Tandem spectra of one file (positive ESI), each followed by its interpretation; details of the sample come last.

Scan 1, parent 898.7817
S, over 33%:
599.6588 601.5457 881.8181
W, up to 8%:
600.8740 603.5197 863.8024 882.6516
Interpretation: Ion formula probably C57H104NO6+. Elutes at 27.1 min.

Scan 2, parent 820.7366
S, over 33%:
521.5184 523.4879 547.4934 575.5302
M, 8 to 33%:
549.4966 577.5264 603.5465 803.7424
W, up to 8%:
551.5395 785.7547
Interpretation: The ion is C51H98NO6+. This scan alone may not settle the call. Elutes at 27.1 min.

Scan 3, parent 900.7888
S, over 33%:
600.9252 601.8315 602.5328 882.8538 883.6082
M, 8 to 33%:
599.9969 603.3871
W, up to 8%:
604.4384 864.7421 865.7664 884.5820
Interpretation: Ion formula probably C57H104NO6+. What was isolated is the M+2 isotope of that ion. Elutes at 27.1 min.

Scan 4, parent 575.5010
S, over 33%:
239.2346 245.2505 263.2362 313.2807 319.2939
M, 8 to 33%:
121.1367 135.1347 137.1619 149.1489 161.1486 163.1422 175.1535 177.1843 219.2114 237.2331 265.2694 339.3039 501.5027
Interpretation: Ion formula probably C37H67O4+. Much of the strong signal is not assigned to this ion. Elutes at 27.1 min.

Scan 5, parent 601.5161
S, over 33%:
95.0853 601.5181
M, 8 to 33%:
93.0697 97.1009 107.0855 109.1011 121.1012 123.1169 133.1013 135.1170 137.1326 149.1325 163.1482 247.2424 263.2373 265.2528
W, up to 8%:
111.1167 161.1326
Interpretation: C39H69O4+; most likely C39H70O5 as [M+H-H2O]+. No structure assigned. Elutes at 27.1 min.
Peaks: 93.0697 = C7H9+; 95.0853 = C7H11+; 97.1009 = C7H13+; 107.0855 = C8H11+; 109.1011 = C8H13+; 111.1167 = C8H15+; 121.1012 = C9H13+; 123.1169 = C9H15+; 133.1013 = C10H13+; 135.1170 = C10H15+; 137.1326 = C10H17+; 149.1325 = C11H17+; 161.1326 = C12H17+; 163.1482 = C12H19+; 247.2424 = C18H31+; 263.2373 = C18H31O+; 265.2528 = C18H33O+; 601.5181 = precursor

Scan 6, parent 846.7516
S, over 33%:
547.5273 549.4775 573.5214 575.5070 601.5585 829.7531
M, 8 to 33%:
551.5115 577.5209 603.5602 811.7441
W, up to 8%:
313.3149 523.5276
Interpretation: The ion is C53H100NO6+. Elutes at 27.2 min.

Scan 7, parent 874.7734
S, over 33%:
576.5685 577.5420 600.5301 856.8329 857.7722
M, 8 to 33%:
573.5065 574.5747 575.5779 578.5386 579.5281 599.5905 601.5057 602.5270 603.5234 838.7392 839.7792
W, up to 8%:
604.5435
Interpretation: Ion formula probably C55H102NO6+. What was isolated is the M+2 isotope of that ion. Elutes at 27.2 min.

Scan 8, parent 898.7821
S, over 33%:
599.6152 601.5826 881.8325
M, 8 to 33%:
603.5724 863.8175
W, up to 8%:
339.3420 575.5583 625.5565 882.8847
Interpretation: Ion formula probably C57H104NO6+. This scan alone may not settle the call. Elutes at 27.2 min.

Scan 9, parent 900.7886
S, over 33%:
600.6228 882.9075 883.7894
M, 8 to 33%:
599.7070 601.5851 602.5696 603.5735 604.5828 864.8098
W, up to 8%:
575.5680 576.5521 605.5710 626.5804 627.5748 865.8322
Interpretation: Ion formula probably C57H104NO6+. What was isolated is the M+2 isotope of that ion. Elutes at 27.2 min.

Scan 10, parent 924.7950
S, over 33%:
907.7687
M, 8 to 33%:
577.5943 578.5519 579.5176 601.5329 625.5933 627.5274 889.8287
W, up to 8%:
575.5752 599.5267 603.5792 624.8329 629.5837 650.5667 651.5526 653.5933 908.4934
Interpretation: Ion formula probably C59H106NO6+. This scan alone may not settle the call. Elutes at 27.2 min.

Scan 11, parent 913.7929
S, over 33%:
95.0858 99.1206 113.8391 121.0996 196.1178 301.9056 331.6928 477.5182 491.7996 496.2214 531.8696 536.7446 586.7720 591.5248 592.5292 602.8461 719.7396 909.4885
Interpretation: The ion is C57H105N2O6+. This ion alone may not settle the call. Elutes at 27.2 min.

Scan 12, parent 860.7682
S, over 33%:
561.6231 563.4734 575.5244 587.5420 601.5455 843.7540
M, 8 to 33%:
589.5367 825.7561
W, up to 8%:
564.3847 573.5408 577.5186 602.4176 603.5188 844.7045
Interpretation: Ion formula probably C54H102NO6+. Elutes at 27.3 min.

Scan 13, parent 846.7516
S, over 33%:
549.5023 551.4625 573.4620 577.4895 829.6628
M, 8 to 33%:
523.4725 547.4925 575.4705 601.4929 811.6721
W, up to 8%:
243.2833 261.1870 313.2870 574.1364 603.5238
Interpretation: The ion is C53H100NO6+. This scan alone may not settle the call. Much of the strong signal is not assigned to this ion. Elutes at 27.3 min.

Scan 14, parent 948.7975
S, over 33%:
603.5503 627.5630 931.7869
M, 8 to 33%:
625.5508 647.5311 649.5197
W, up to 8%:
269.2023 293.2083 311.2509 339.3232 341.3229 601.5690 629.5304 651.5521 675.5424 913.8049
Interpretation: The ion is C61H106NO6+. This scan alone may not settle the call. Elutes at 27.3 min.

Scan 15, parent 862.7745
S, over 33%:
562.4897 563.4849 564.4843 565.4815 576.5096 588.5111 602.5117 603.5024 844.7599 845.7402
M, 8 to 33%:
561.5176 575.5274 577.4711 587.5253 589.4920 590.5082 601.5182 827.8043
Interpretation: The ion is C54H102NO6+. What was isolated is the M+2 isotope of that ion. Elutes at 27.3 min.

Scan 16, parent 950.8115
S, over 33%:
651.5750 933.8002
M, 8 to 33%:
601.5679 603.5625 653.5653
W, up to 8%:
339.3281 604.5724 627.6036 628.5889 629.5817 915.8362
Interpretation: The ion is C61H108NO6+. This scan alone may not settle the call. Elutes at 27.4 min.

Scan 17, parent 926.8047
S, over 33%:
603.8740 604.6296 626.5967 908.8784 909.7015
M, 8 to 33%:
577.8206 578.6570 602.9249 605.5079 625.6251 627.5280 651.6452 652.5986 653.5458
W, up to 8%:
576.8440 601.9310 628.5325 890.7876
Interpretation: Ion formula probably C59H106NO6+. What was isolated is the M+2 isotope of that ion. Elutes at 27.4 min.

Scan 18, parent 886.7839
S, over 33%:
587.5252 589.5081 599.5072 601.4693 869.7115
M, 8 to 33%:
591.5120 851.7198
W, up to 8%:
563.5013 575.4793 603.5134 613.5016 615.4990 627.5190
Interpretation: The ion is C56H104NO6+. Elutes at 27.4 min.

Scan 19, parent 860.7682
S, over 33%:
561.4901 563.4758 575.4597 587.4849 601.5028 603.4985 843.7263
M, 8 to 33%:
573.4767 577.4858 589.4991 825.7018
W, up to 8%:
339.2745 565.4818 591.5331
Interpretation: Ion formula probably C54H102NO6+. Elutes at 27.4 min.

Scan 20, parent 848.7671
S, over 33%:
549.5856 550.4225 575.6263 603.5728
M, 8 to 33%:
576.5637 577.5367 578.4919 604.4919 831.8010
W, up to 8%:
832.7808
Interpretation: Ion formula probably C53H102NO6+. Elutes at 27.4 min.
Peaks: 550.4225 = C33H58O6+•; 578.4919 = C36H66O5+•; 603.5728 = C40H75O3+

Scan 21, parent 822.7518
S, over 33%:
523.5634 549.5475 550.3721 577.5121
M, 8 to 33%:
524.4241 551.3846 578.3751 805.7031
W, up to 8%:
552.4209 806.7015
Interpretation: Ion formula probably C51H100NO6+. Elutes at 27.5 min.

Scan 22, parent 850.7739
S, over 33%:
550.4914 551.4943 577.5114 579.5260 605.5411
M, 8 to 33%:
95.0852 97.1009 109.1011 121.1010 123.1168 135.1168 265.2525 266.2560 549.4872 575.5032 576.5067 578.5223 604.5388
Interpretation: Ion formula probably C53H102NO6+. What was isolated is the M+2 isotope of that ion. Elutes at 27.5 min.

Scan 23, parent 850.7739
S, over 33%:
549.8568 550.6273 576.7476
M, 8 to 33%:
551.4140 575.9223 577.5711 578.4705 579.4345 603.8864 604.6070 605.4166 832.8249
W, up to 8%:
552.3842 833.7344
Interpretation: Ion formula probably C53H102NO6+. What was isolated is the M+2 isotope of that ion. Elutes at 27.5 min.

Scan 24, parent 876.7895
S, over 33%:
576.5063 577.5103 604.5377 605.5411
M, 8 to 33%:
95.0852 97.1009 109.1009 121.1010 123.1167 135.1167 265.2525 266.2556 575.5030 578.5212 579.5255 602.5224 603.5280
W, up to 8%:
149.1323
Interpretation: The ion is C55H104NO6+. What was isolated is the M+2 isotope of that ion. Elutes at 27.5 min.

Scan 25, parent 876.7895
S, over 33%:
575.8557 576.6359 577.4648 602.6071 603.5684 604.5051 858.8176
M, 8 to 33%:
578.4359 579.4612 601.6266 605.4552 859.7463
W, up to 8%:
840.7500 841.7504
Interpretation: Ion formula probably C55H104NO6+. What was isolated is the M+2 isotope of that ion. Elutes at 27.5 min.

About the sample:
Organism or sample type: Homo sapiens
Method: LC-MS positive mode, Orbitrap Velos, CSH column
Material: plasma
Extract: modified Folch chloroform/methanol
Dataset: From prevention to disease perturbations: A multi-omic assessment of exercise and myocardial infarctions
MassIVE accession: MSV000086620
